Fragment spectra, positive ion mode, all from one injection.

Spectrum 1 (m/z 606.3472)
83.0857 / 326 "C6H11+"
97.1012 / 390 "C7H13+"
111.0804 / 149 "C7H11O+"
125.0960 / 490 "C8H13O+"
153.0906 / 174 "C9H13O2+"
175.0964 / 235 "C8H15O4+"
189.1121 / 505 "C9H17O4+"
213.1124 / 489 "C11H17O4+"
227.1279 / 999 "C12H19O4+"
245.1380 / 160 "C12H21O5+"
383.2063 / 365 "C20H31O7+"
397.2216 / 157 "C21H33O7+"
401.2171 / 445 "C20H33O8+"
415.2322 / 244 "C21H35O8+"
What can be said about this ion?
Ion formula probably C29H52NO12+. It comes off at 325 s.

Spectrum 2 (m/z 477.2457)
55.0546 / 20 "C4H7+"
67.0545 / 50 "C5H7+"
67.8810 / 20
81.0701 / 40 "C6H9+"
93.0700 / 33 "C7H9+"
95.0859 / 26 "C7H11+"
109.1010 / 136 "C8H13+"
133.1012 / 35 "C10H13+"
137.0964 / 37 "C9H13O+"
229.1434 / 34 "C12H21O4+"
249.1097 / 485 "C12H18NaO4+"
305.1355 / 162 "C15H22NaO5+"
366.4077 / 23
477.2434 / 999 "precursor"
Which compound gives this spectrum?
Ion C24H38NaO8+, likely [M+Na]+ of C24H38O8; structure open. Confidence 0.76. It comes off at 325 s.

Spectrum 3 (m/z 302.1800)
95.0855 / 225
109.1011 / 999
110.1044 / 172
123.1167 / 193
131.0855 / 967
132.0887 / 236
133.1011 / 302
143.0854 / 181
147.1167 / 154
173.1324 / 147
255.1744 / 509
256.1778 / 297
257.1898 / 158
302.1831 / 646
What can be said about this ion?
By mass alone: 123.1167 C9H15+, 109.1011 C8H13+, 95.0855 C7H11+. It comes off at 326 s.

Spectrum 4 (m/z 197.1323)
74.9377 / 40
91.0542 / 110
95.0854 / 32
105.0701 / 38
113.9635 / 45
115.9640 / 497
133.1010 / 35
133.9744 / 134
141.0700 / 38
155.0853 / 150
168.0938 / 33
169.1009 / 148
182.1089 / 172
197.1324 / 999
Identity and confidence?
Ion formula probably C15H17+. It comes off at 326 s.

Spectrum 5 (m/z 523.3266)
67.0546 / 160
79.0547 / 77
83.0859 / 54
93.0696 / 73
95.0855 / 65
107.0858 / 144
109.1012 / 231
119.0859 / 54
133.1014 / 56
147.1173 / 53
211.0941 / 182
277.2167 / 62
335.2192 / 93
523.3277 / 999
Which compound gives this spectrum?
By mass alone: 147.1173 C11H15+, 133.1014 C10H13+, 119.0859 C9H11+, 109.1012 C8H13+, 107.0858 C8H11+, 95.0855 C7H11+, 93.0696 C7H9+, 83.0859 C6H11+, 79.0547 C6H7+, 67.0546 C5H7+. It comes off at 326 s.

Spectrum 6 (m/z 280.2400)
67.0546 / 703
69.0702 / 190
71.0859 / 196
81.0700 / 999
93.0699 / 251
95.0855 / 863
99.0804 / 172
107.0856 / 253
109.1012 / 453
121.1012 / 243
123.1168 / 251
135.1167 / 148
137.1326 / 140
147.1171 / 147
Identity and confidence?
By mass alone: 147.1171 C11H15+, 137.1326 C10H17+, 135.1167 C10H15+, 123.1168 C9H15+, 121.1012 C9H13+, 109.1012 C8H13+, 107.0856 C8H11+, 99.0804 C6H11O+, 95.0855 C7H11+, 93.0699 C7H9+, 81.0700 C6H9+, 71.0859 C5H11+, 69.0702 C5H9+, 67.0546 C5H7+. It comes off at 326 s.

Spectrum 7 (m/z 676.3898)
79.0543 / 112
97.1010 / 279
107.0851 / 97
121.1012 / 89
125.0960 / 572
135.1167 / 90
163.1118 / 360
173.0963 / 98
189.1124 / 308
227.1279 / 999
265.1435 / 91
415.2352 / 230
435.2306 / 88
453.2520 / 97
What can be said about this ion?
By mass alone: 163.1118 C11H15O+, 135.1167 C10H15+, 125.0960 C8H13O+, 121.1012 C9H13+, 107.0851 C8H11+, 97.1010 C7H13+, 79.0543 C6H7+. It comes off at 328 s.

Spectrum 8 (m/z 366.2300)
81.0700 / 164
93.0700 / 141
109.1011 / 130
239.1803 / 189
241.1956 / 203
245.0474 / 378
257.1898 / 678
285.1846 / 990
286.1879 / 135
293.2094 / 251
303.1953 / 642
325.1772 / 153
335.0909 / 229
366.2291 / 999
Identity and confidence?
By mass alone: 109.1011 C8H13+, 93.0700 C7H9+, 81.0700 C6H9+. It comes off at 328 s.

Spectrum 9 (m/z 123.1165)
55.0547 / 43 "C4H7+ (C5H8 lost)"
56.9652 / 158
57.0704 / 45 "C4H9+ (C5H6 lost)"
65.0389 / 25
67.0545 / 537 "C5H7+ (C4H8 lost)"
70.0129 / 85
79.0180 / 498
79.0544 / 111 "C6H7+ (C3H8 lost)"
81.0700 / 999 "C6H9+ (C3H6 lost)"
82.0732 / 35
88.0232 / 238
95.0491 / 44
95.0855 / 169 "C7H11+ (C2H4 lost)"
123.1167 / 307 "precursor"
What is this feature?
Composition C9H15+; not identified further. A better scan would help confirm this. Confidence 0.98. It comes off at 329 s.

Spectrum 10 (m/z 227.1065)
91.0542 / 252 "C7H7+"
103.0541 / 68 "C8H7+"
117.0698 / 451 "C9H9+"
121.0647 / 232 "C8H9O+"
123.0439 / 80 "C7H7O2+"
129.0698 / 82 "C10H9+ (C5H6O2 lost)"
131.0854 / 70 "C10H11+ (C5H4O2 lost)"
135.0439 / 80 "C8H7O2+ (C7H8 lost)"
143.0855 / 118 "C11H11+ (C4H4O2 lost)"
149.0597 / 340 "C9H9O2+ (C6H6 lost)"
167.0854 / 117 "C13H11+ (C2H4O2 lost)"
194.0724 / 65 "C14H10O+•"
212.0830 / 88 "C14H12O2+•"
227.1067 / 999 "precursor"
What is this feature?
[M+H]+ of C15H14O2; a weak lead is Pinosylvin methyl ether, COc1cc(O)cc(C=Cc2ccccc2)c1 or something close to it. Class: Stilbenes. Confidence 0.51. It comes off at 329 s.
Structure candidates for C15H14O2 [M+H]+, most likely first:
38% Pinosylvin methyl ether, COc1cc(O)cc(C=Cc2ccccc2)c1
4% C=C1C(OC)=CC(=O)C1C=Cc1ccccc1
3% 5-methoxy-2-[(E)-2-phenylethenyl]phenol, COc1ccc(C=Cc2ccccc2)c(O)c1
55% other

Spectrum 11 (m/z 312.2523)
67.0545 / 220 "C5H7+"
81.0700 / 349 "C6H9+"
93.0699 / 201 "C7H9+"
95.0854 / 268 "C7H11+"
107.0855 / 206 "C8H11+"
109.1012 / 254 "C8H13+"
145.0648 / 181 "C10H9O+"
159.0805 / 292 "C11H11O+"
185.0960 / 283
253.1950 / 440
265.1593 / 159
267.1741 / 337
292.2272 / 184
294.2422 / 999 "C18H32NO2+ (H2O lost)"
What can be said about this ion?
Ion formula probably C18H34NO3+. Confidence 0.83. It comes off at 329 s.

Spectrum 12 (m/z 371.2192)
67.0547 / 44 "C5H7+"
69.0702 / 16 "C5H9+"
79.0544 / 16 "C6H7+"
81.0699 / 57 "C6H9+"
93.0700 / 32 "C7H9+"
95.0854 / 51 "C7H11+"
99.0806 / 20 "C6H11O+"
107.0856 / 33 "C8H11+"
109.1014 / 44 "C8H13+"
125.0957 / 17 "C8H13O+"
313.1794 / 46
325.2166 / 17
353.2111 / 49
371.2198 / 999 "precursor"
Which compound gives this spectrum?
Ion formula probably C21H32NaO4+. Confidence 0.57. It comes off at 330 s.

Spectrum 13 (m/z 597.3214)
67.0545 / 214 "C5H7+"
81.0700 / 207 "C6H9+"
83.0857 / 133 "C6H11+"
97.1013 / 733 "C7H13+"
107.0856 / 119 "C8H11+"
109.1013 / 152 "C8H13+"
125.0964 / 707 "C8H13O+"
183.0997 / 213 "C8H16NaO3+"
189.1120 / 359 "C9H17O4+"
211.0940 / 933 "C9H16NaO4+"
227.1283 / 489 "C12H19O4+"
369.2261 / 143 "C20H33O6+"
409.2161 / 999
437.2098 / 145
Best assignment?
Ion formula probably C29H50NaO11+. Confidence 0.85. It comes off at 331 s.

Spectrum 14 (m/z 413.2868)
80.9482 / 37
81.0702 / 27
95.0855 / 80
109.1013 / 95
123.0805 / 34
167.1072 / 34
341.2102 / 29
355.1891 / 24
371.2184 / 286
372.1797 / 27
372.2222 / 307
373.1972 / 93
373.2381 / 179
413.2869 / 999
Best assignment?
By mass alone: 167.1072 C10H15O2+, 123.0805 C8H11O+, 109.1013 C8H13+, 95.0855 C7H11+, 81.0702 C6H9+. It comes off at 331 s.

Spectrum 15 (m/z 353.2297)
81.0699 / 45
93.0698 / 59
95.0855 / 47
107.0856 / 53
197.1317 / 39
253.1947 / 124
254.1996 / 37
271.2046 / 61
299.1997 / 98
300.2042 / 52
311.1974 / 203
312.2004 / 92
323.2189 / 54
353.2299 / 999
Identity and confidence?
Losses from the precursor: CH2O to 323.2189, 3 H2O to 299.1997. By mass alone: 107.0856 C8H11+, 95.0855 C7H11+, 93.0698 C7H9+, 81.0699 C6H9+. It comes off at 332 s.

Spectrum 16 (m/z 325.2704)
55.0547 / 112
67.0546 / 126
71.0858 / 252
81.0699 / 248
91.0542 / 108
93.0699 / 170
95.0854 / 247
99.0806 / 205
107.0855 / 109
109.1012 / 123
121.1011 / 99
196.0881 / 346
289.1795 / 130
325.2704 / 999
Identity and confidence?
By mass alone: 121.1011 C9H13+, 109.1012 C8H13+, 107.0855 C8H11+, 99.0806 C6H11O+, 95.0854 C7H11+, 93.0699 C7H9+, 91.0542 C7H7+, 81.0699 C6H9+, 71.0858 C5H11+, 67.0546 C5H7+, 55.0547 C4H7+. Possible markers: 91.0542 (benzyl or tropylium). It comes off at 332 s.

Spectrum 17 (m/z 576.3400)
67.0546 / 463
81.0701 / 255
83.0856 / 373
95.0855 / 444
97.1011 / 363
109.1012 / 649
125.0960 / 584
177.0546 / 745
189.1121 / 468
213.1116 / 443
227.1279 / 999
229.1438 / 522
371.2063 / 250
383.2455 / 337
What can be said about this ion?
By mass alone: 125.0960 C8H13O+, 109.1012 C8H13+, 97.1011 C7H13+, 95.0855 C7H11+, 83.0856 C6H11+, 81.0701 C6H9+, 67.0546 C5H7+. Ranked ion formulas (unconfirmed): C25H54NO11S+, score 0.30; C28H51ClN3O7+, score 0.12. It comes off at 332 s.

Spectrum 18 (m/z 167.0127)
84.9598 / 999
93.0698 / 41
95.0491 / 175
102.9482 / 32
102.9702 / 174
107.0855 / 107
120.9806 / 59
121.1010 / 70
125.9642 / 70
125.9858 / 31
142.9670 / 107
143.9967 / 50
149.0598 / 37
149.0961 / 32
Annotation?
Likely inorganic or metal-containing ion. Confidence 0.80. It comes off at 334 s.

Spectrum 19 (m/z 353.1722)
67.0546 / 45 "C5H7+"
71.0858 / 37 "C5H11+"
81.0701 / 57 "C6H9+"
93.0700 / 49 "C7H9+"
95.0855 / 55 "C7H11+"
107.0858 / 46 "C8H11+"
109.1011 / 60 "C8H13+"
121.1012 / 47 "C9H13+"
311.1618 / 53 "C18H24NaO3+ (C2H2O lost)"
311.1978 / 81
312.1649 / 35
312.2017 / 44
323.2199 / 35
353.1729 / 999 "precursor"
Which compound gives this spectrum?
Ion formula probably C20H26NaO4+. This ion alone may not settle the call. Confidence 0.90. It comes off at 335 s.

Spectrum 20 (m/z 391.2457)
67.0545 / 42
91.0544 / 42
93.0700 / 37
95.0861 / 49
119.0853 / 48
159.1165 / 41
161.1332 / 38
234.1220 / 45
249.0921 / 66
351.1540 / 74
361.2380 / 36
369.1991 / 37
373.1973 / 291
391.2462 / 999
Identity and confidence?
By mass alone: 159.1165 C12H15+, 119.0853 C9H11+, 95.0861 C7H11+, 93.0700 C7H9+, 91.0544 C7H7+, 67.0545 C5H7+. It comes off at 335 s.

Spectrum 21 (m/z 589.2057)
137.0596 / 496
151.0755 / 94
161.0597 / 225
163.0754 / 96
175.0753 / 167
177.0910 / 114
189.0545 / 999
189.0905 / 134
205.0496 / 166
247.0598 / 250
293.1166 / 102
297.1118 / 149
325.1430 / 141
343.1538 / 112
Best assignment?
Ranked ion formulas (unconfirmed): C33H33O10+, score 0.80. The first would be C33H32O10 as [M+H]+. Under C33H33O10+: assigned ions: 343.1538 C20H23O5+, 325.1430 C20H21O4+, 297.1118 C18H17O4+, 293.1166 C19H17O3+, 247.0598 C13H11O5+, 205.0496 C11H9O4+, 189.0905 C12H13O2+, 189.0545 C11H9O3+, 177.0910 C11H13O2+, 175.0753 C11H11O2+, 163.0754 C10H11O2+, 161.0597 C10H9O2+, 151.0755 C9H11O2+, 137.0596 C8H9O2+. It comes off at 336 s.

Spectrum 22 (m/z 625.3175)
55.0547 / 74 "C4H7+"
67.0546 / 94 "C5H7+"
97.1011 / 346 "C7H13+"
100.8606 / 55
107.0857 / 196 "C8H11+"
109.1014 / 83 "C8H13+"
125.0960 / 643 "C8H13O+"
189.1124 / 214 "C9H17O4+"
211.0939 / 999 "C9H16NaO4+"
227.1284 / 587 "C12H19O4+"
415.2356 / 57
430.7149 / 55
437.2141 / 672 "C21H34NaO8+"
625.3164 / 780 "precursor"
Identity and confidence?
Ion formula probably C30H50NaO12+. It comes off at 337 s.

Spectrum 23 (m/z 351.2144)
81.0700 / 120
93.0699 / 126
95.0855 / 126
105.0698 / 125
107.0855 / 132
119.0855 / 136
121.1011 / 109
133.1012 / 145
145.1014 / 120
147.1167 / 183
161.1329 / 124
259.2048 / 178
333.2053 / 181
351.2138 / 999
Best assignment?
Losses from the precursor: H2O to 333.2053. By mass alone: 161.1329 C12H17+, 147.1167 C11H15+, 145.1014 C11H13+, 133.1012 C10H13+, 121.1011 C9H13+, 119.0855 C9H11+, 107.0855 C8H11+, 105.0698 C8H9+, 95.0855 C7H11+, 93.0699 C7H9+, 81.0700 C6H9+. It comes off at 337 s.

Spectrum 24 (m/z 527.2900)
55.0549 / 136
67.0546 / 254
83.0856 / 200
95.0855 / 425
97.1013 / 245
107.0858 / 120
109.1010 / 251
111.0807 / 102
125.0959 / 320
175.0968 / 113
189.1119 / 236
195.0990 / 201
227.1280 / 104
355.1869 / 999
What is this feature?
By mass alone: 125.0959 C8H13O+, 111.0807 C7H11O+, 109.1010 C8H13+, 107.0858 C8H11+, 97.1013 C7H13+, 95.0855 C7H11+, 83.0856 C6H11+, 67.0546 C5H7+. It comes off at 338 s.

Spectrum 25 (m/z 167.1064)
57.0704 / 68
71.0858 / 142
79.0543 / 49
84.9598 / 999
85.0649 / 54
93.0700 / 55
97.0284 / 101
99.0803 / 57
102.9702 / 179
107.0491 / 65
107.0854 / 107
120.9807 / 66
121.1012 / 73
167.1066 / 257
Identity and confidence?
Ion formula probably C10H15O2+. Some main peaks are unassigned, so the spectrum may be mixed. It comes off at 340 s.

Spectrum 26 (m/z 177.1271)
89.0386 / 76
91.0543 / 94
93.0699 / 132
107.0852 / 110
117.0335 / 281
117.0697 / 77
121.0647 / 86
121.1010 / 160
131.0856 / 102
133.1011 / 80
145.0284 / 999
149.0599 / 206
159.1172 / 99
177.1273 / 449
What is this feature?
Composition C12H17O+; not identified further. It comes off at 340 s.

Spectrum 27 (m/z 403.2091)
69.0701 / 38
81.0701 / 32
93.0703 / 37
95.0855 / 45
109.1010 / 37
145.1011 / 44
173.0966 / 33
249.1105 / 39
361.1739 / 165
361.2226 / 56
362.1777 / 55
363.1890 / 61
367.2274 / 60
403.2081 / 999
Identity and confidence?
By mass alone: 145.1011 C11H13+, 109.1010 C8H13+, 95.0855 C7H11+, 93.0703 C7H9+, 81.0701 C6H9+, 69.0701 C5H9+. It comes off at 341 s.

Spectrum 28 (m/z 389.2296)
60.9255 / 17
67.0545 / 18 "C5H7+"
71.0857 / 23 "C5H11+"
81.0698 / 25 "C6H9+"
91.9154 / 19
95.9829 / 17
99.0802 / 24 "C6H11O+"
107.0855 / 29 "C8H11+"
117.0699 / 17 "C9H9+"
147.1163 / 21 "C11H15+"
173.1324 / 20 "C13H17+"
371.2199 / 104 "C21H32NaO4+ (H2O lost)"
389.2300 / 999 "precursor"
What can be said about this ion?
[M+Na]+ of C21H34O5; best candidate, uncertain: Arbaprostil, CCCCCC(C)(O)C=CC1C(O)CC(=O)C1CC=CCCCC(=O)O. Class: Fatty Acyls. Confidence 0.68. It comes off at 341 s.
Structure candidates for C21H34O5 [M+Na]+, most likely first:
68% Arbaprostil, CCCCCC(C)(O)C=CC1C(O)CC(=O)C1CC=CCCCC(=O)O
7% CCCCCC(O)C=CC1C(O)CC2OCC(CCCC(=O)O)=CCC21
6% CCCCCC(O)C=CC1CC2CC(OO2)C1CC=CCCCC(=O)O
4% CCCCCC(O)C=CC1C(O)CC2OC(=CCCCC(=O)OC)CC21
15% other

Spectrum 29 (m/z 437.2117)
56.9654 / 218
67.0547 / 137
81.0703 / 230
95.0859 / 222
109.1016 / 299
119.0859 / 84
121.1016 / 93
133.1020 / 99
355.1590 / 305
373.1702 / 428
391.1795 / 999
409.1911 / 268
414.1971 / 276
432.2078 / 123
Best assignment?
By mass alone: 121.1016 C9H13+, 119.0859 C9H11+, 109.1016 C8H13+, 95.0859 C7H11+, 81.0703 C6H9+, 67.0547 C5H7+. It comes off at 343 s.

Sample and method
Instrument: Q Exactive
Study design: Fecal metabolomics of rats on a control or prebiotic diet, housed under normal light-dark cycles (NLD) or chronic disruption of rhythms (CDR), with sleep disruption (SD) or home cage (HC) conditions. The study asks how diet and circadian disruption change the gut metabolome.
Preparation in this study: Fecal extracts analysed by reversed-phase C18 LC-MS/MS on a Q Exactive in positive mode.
Run type: medium control
Study: ONR Primary - Rat - fecal
MassIVE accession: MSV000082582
